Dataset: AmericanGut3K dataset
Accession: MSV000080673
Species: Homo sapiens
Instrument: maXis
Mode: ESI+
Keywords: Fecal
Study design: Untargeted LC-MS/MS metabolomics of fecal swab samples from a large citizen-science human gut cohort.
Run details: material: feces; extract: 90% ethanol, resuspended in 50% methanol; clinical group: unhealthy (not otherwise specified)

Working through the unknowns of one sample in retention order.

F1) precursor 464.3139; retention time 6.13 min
**Main peaks [> 20 %]** 464.3107, 292.3002
**Other peaks [≤ 20 %]** 199.1703, 310.3105, 293.3036, 142.0259, 407.2432, 173.0247, 390.2783, 347.2207, 95.0846, 109.0974, 111.0792, 121.1019, 155.0131, 149.1305, 150.1321, 327.2872, 317.2086, 81.0686, 161.1308, 137.1344, 251.1832, 315.1865, 419.2778, 293.1661, 462.5117, 84.0857
Assignment: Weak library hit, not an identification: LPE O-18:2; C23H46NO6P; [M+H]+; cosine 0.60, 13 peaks. No confident formula. Fragments with one fitting formula: 121.1019 C9H13+.

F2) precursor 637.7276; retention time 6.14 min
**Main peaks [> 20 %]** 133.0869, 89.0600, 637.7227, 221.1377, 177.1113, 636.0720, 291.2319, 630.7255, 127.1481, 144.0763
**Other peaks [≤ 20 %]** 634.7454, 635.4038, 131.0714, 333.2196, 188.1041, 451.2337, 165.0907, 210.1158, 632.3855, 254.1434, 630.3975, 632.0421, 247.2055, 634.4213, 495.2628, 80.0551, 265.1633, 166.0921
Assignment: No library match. No confident formula. Fragments with one fitting formula: 133.0869 C6H13O3+, 127.1481 C9H19+, 89.0600 C4H9O2+.

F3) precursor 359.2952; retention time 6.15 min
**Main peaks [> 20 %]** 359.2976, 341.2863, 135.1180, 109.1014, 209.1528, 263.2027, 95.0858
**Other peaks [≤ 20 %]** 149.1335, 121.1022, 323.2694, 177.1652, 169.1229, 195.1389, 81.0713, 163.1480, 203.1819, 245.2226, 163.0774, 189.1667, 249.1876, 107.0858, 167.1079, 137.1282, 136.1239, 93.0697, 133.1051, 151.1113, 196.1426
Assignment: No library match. No confident formula. Losses from the precursor: H2O to 341.2863. Fragments with one fitting formula: 169.1229 C10H17O2+, 163.1480 C12H19+, 149.1335 C11H17+, 121.1022 C9H13+, 109.1014 C8H13+, 107.0858 C8H11+, 95.0858 C7H11+, 93.0697 C7H9+.
